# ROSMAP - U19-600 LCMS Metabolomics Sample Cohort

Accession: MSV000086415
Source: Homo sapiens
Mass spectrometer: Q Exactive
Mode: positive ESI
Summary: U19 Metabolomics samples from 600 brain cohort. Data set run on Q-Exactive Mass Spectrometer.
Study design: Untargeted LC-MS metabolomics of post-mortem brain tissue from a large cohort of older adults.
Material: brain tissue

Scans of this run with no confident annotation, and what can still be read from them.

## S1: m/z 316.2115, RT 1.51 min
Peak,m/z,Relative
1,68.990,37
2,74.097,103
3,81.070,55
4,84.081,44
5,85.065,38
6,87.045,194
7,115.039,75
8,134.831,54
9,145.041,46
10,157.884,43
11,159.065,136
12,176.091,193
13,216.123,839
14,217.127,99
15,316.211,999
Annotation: Ion C16H30NO5+, likely [M+H]+ of C16H29NO5; structure open.
Peaks: 74.097: C4H12N+ | 81.070: C6H9+ | 84.081: C5H10N+ | 85.065: C5H9O+ | 87.045: C4H7O2+ | 115.039: C5H7O3+ | 159.065: C7H11O4+ | 176.091: C7H14NO4+ | 216.123: C10H18NO4+ | 316.211: precursor
Candidates for C16H29NO5 [M+H]+, with the chance of each: COC(=O)CCC(=O)OCCN1C(C)(C)CC(O)CC1(C)C: 0.21 | CC1(C)CC(O)CC(C)(C)N1CCOC(=O)CCCC(=O)O (in silico): 0.06 | C=C(CC(=O)OC)OOCCN1C(C)(C)CC(O)CC1(C)C: 0.05 | COC(=O)CCC(=O)OCCN1C(C)(C)CCC(O)C1(C)C: 0.04 | not listed: 0.64

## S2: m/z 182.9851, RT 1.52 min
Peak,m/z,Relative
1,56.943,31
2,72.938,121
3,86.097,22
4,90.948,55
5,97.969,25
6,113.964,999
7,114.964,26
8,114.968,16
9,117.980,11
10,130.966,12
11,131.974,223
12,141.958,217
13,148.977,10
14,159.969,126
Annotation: Likely inorganic or metal-containing ion.

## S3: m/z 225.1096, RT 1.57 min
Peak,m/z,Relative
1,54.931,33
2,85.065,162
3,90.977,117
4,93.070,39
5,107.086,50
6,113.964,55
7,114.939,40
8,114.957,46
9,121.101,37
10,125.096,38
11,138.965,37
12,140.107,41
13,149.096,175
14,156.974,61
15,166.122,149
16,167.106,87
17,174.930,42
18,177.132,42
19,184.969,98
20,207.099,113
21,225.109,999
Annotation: The ion is C10H18NaO4+. A better scan would help confirm this.
